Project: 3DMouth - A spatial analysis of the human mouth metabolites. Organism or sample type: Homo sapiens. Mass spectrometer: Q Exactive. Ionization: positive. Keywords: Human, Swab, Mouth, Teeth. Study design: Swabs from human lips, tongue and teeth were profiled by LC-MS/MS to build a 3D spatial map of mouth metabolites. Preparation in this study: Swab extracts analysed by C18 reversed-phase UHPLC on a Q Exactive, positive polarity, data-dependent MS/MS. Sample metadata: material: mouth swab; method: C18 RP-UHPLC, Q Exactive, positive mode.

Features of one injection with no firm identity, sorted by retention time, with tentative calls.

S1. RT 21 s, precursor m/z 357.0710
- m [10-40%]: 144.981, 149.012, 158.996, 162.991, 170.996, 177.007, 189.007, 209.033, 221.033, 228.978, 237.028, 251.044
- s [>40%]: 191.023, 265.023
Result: Likely metal adduct ion. Estimated probability 0.77.

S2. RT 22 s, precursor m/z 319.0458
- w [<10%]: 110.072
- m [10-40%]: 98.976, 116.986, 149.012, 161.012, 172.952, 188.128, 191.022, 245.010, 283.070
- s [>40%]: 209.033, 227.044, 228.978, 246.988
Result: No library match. No confident formula. Neutral losses: HCl to 283.070.

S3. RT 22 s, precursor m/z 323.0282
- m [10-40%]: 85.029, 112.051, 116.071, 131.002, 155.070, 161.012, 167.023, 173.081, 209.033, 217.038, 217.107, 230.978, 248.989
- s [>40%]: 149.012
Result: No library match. Ranked ion formulas (unconfirmed): C9H12N2O9P+ (76% of fragment height). Small ions: 116.071 C5H10NO2+, 85.029 C4H5O2+.

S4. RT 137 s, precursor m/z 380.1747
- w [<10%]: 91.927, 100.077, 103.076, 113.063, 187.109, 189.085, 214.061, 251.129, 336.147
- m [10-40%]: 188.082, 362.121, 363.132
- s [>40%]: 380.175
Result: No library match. No confident formula. Small ions: 103.076 C5H11O2+, 100.077 C5H10NO+.

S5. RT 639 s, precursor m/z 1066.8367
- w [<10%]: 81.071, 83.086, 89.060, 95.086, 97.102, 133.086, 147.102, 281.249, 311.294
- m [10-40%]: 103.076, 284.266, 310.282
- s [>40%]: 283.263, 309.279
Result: C58H116NO15+; most likely C58H112O15 as [M+NH4]+. No structure assigned. Estimated probability 0.72.
Assigned peaks: 95.086 = C7H11+ | 103.076 = C5H11O2+ | 283.263 = C18H35O2+ | 309.279 = C20H37O2+
Candidates for C58H112O15 [M+NH4]+, with the chance of each: CCCCCCCCC=CCCCCCCCC(=O)OCCOCCOCCOCCOCCOCCOCCOCCOCCOCCOCCOCCOC(=O)CCCCCCCCCCCCCCC (in silico), p=0.18 | none of these, p=0.82
